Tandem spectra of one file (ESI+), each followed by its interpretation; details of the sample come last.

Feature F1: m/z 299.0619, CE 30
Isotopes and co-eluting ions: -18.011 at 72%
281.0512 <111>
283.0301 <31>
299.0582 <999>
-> Reads as siloxane background ion. tR 872 s.

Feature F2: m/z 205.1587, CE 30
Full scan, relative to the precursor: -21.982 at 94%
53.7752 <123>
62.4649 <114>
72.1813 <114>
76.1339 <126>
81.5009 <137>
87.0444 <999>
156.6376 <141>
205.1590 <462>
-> Tentative composition C14H21O+. A better scan would help confirm this. Some main peaks are unassigned, so the spectrum may be mixed. tR 872 s.

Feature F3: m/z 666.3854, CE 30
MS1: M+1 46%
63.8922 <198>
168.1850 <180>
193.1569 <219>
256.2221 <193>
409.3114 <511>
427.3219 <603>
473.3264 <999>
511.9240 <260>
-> Tentative composition C35H56NO11+. tR 875 s.
Annotated peaks: 409.3114 C28H41O2+ | 427.3219 C28H43O3+ | 473.3264 C29H45O5+

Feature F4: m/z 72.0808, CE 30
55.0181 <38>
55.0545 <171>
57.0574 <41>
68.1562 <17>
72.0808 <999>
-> The ion is C4H10N+. tR 878 s.
Annotated peaks: 55.0545 C4H7+ (NH3 lost) | 72.0808 precursor

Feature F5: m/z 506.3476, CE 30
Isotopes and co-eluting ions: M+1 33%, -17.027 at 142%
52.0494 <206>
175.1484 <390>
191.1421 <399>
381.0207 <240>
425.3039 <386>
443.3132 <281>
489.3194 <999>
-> C29H48NO6+; most likely C29H44O6 as [M+NH4]+. No structure assigned. tR 879 s.

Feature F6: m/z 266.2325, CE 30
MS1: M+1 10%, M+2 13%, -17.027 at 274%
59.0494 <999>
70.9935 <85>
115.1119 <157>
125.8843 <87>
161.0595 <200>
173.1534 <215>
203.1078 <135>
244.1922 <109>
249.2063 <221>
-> [M+NH4]+ of C13H28O4; a weak lead is Tri(propylene glycol) butyl ether, CCCCOCC(C)OCC(C)OCC(C)O or something close to it. Likely class: Organooxygen compounds. tR 879 s.
Annotated peaks: 59.0494 C3H7O+ | 115.1119 C7H15O+ | 173.1534 C10H21O2+ (C3H11NO2 lost) | 249.2063 C13H29O4+ (NH3 lost)
Possible structures for C13H28O4 [M+NH4]+ (probability): Tri(propylene glycol) butyl ether, CCCCOCC(C)OCC(C)OCC(C)O: 0.36 | 3-[3-(3-butoxypropoxy)propoxy]propan-1-ol, CCCCOCCCOCCCOCCCO: 0.14 | other: 0.50

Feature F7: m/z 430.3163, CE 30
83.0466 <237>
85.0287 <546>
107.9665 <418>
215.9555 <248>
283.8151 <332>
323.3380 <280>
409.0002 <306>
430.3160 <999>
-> The ion is C23H44NO6+. A better scan would help confirm this. The spectrum may be mixed. tR 884 s.

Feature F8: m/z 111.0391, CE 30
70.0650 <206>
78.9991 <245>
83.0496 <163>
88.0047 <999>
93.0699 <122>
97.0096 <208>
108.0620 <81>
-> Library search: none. No confident formula. The spectrum may be mixed. tR 886 s.

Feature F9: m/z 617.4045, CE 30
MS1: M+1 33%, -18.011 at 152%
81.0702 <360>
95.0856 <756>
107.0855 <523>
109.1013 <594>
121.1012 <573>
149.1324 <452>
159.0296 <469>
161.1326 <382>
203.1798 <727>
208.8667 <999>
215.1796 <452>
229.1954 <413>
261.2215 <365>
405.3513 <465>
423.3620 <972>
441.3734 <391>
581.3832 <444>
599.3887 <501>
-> The ion is C36H57O8+. tR 890 s.
Annotated peaks: 81.0702 C6H9+ | 95.0856 C7H11+ | 107.0855 C8H11+ | 109.1013 C8H13+ | 121.1012 C9H13+ | 149.1324 C11H17+ | 159.0296 C6H7O5+ | 161.1326 C12H17+ | 203.1798 C15H23+ | 215.1796 C16H23+ | 229.1954 C17H25+ | 261.2215 C18H29O+ | 405.3513 C30H45+ | 423.3620 C30H47O+ | 441.3734 C30H49O2+ | 581.3832 C36H53O6+ (2 H2O lost)
Possible structures for C36H58O9 [M+H-H2O]+ (probability): soyasapogenol B 3-O-beta-glucuronide, CC1(C)CC(O)C2(C)CCC3(C)C(=CCC4C5(C)CCC(OC6OC(C(=O)O)C(O)C(O)C6O)C(C)(CO)C5CCC43C)C2C1: 0.21 | other: 0.79

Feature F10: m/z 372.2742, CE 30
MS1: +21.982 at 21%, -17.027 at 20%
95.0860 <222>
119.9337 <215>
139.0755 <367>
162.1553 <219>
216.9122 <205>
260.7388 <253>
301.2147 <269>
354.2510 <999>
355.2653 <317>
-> Tentative composition C20H38NO5+. The call may need more than this one scan. tR 890 s.

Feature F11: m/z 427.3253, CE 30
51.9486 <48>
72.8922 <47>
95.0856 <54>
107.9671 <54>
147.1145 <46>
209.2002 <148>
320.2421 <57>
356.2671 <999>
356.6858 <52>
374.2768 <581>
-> Tentative composition C24H44NO5+. The selected precursor is its M+1 isotope peak. tR 894 s.

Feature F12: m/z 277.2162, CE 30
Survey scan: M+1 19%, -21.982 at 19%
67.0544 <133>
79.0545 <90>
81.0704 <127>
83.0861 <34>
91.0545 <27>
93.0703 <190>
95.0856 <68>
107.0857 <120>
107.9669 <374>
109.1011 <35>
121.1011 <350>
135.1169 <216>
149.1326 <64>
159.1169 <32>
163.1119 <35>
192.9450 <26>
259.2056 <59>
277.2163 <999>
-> The ion is C18H29O2+. Likely class: Fatty Acyls. tR 900 s.
Annotated peaks: 67.0544 C5H7+ | 79.0545 C6H7+ | 81.0704 C6H9+ | 83.0861 C6H11+ | 91.0545 C7H7+ | 93.0703 C7H9+ | 95.0856 C7H11+ | 107.0857 C8H11+ | 109.1011 C8H13+ | 121.1011 C9H13+ | 135.1169 C10H15+ | 149.1326 C11H17+ | 159.1169 C12H15+ | 163.1119 C11H15O+ | 259.2056 C18H27O+ (H2O lost) | 277.2163 precursor

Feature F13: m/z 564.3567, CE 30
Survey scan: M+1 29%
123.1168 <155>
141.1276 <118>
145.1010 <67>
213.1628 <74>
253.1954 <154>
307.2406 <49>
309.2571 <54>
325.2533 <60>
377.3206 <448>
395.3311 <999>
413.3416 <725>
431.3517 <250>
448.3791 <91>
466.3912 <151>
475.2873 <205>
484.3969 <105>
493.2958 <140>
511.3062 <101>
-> C28H54NO8S+; most likely C28H50O8S as [M+NH4]+. No structure assigned. tR 901 s.

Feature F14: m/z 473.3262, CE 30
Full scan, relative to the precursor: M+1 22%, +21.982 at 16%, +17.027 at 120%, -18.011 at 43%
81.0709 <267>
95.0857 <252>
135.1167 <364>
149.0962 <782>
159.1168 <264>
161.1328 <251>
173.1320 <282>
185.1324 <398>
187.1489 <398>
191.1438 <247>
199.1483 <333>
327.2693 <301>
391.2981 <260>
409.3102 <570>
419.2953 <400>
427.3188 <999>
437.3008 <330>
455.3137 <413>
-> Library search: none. No confident formula. Losses from the precursor: 3 H2O to 419.2953, CH2O2 + H2O to 409.3102, C6H10O4 to 327.2693. Low-mass fragments fit 161.1328 C12H17+, 159.1168 C12H15+, 149.0962 C10H13O+, 135.1167 C10H15+, 95.0857 C7H11+. tR 901 s.

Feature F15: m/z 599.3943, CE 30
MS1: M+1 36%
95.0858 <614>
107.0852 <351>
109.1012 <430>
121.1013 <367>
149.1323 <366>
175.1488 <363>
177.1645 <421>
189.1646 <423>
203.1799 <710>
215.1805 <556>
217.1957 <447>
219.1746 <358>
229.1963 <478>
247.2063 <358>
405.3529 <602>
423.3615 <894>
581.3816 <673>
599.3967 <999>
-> [M+H-2H2O]+ of C36H58O9; a weak lead is soyasapogenol B 3-O-beta-glucuronide, CC1(C)CC(O)C2(C)CCC3(C)C(=CCC4C5(C)CCC(OC6OC(C(=O)O)C(O)C(O)C6O)C(C)(CO)C5CCC43C)C2C1 or something close to it. tR 903 s.
Annotated peaks: 95.0858 C7H11+ | 107.0852 C8H11+ | 109.1012 C8H13+ | 121.1013 C9H13+ | 149.1323 C11H17+ | 175.1488 C13H19+ | 177.1645 C13H21+ | 189.1646 C14H21+ | 203.1799 C15H23+ | 215.1805 C16H23+ | 217.1957 C16H25+ | 219.1746 C15H23O+ | 229.1963 C17H25+ | 247.2063 C17H27O+ | 405.3529 C30H45+ | 423.3615 C30H47O+ | 599.3967 precursor
Possible structures for C36H58O9 [M+H-2H2O]+ (probability): soyasapogenol B 3-O-beta-glucuronide, CC1(C)CC(O)C2(C)CCC3(C)C(=CCC4C5(C)CCC(OC6OC(C(=O)O)C(O)C(O)C6O)C(C)(CO)C5CCC43C)C2C1: 0.24 | other: 0.76

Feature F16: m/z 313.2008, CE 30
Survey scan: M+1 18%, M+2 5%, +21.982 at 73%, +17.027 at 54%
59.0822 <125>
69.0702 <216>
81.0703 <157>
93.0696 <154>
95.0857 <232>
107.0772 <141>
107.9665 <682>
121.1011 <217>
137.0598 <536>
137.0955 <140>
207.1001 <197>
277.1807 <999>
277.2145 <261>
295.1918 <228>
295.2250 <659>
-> Tentative composition C17H29O5+. tR 904 s.
Annotated peaks: 69.0702 C5H9+ | 81.0703 C6H9+ | 93.0696 C7H9+ | 95.0857 C7H11+ | 121.1011 C9H13+ | 137.0598 C8H9O2+ | 137.0955 C9H13O+ | 277.1807 C17H25O3+ (2 H2O lost)

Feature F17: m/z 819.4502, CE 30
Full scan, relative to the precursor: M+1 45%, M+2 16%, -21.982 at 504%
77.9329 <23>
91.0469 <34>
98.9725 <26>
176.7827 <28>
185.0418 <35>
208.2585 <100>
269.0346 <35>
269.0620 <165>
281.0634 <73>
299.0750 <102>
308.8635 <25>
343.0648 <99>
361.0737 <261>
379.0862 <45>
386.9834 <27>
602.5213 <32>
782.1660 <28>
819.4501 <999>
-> [M+Na]+ of C42H68O14; a weak lead is Soyasaponin III, CC1(C)CC(O)C2(C)CCC3(C)C(=CCC4C5(C)CCC(OC6OC(C(=O)O)C(O)C(O)C6OC6OC(CO)C(O)C(O)C6O)C(C)(CO)C5CCC43C)C2C1 or something close to it. Another ion of the same compound would help confirm this. tR 906 s.
Annotated peaks: 185.0418 C6H10NaO5+ | 281.0634 C11H14NaO7+ | 299.0750 C11H16NaO8+ | 343.0648 C12H16NaO10+ | 361.0737 C12H18NaO11+ | 379.0862 C12H20NaO12+ | 819.4501 precursor

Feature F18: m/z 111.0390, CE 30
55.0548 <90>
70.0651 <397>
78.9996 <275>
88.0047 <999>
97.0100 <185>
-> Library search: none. No confident formula. The spectrum may be mixed. tR 909 s.

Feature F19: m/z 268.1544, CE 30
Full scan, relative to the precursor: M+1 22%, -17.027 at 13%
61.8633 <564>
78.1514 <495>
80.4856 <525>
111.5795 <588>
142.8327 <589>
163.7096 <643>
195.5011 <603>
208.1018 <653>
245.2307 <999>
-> Tentative composition C14H22NO4+. Some main peaks are unassigned, so the spectrum may be mixed. tR 909 s.

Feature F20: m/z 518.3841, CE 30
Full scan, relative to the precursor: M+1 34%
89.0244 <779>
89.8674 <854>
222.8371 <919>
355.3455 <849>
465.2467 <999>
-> Tentative composition C31H52NO5+. Some main peaks are unassigned, so the spectrum may be mixed. tR 917 s.

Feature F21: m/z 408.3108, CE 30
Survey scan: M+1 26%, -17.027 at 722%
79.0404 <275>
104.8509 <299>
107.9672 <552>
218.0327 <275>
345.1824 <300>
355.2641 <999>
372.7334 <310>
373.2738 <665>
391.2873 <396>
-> [M+NH4]+ of C24H38O4; a weak lead is 12-Ketolithocholic acid, CC(CCC(=O)O)C1CCC2C3CCC4CC(O)CCC4(C)C3CC(=O)C12C or something close to it. tR 918 s.

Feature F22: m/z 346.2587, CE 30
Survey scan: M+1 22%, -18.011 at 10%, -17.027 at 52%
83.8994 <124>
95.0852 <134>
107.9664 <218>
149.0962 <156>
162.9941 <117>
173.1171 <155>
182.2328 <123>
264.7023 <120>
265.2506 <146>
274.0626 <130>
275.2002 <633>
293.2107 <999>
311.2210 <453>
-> Tentative composition C18H36NO5+. tR 921 s.
Annotated peaks: 95.0852 C7H11+ | 149.0962 C10H13O+ | 173.1171 C9H17O3+ | 275.2002 C18H27O2+ (H9NO3 lost) | 293.2107 C18H29O3+ (2 H2O + NH3 lost) | 311.2210 C18H31O4+ (H2O + NH3 lost)

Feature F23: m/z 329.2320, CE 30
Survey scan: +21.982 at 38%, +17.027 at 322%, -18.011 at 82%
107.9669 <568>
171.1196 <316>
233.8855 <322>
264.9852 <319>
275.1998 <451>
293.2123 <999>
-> Tentative composition C18H33O5+. tR 922 s.

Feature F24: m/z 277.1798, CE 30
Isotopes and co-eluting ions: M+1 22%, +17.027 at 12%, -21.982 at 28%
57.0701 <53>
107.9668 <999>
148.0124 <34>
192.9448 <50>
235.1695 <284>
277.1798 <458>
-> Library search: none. No confident formula. Losses from the precursor: C2H2O to 235.1695. Low-mass fragments fit 57.0701 C4H9+. tR 926 s.

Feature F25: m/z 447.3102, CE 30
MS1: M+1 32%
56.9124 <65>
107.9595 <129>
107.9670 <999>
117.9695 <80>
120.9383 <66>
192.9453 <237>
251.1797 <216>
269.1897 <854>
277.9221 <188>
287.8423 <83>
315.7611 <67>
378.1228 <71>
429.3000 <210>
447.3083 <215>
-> Tentative composition C27H43O5+. The call may need more than this one scan. Some main peaks are unassigned, so the spectrum may be mixed. tR 928 s.

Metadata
Acquired on: Thermo Q Exactive Orbitrap
Study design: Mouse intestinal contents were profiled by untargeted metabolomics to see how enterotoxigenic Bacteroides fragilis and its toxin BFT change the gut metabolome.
Run type: pooled QC
This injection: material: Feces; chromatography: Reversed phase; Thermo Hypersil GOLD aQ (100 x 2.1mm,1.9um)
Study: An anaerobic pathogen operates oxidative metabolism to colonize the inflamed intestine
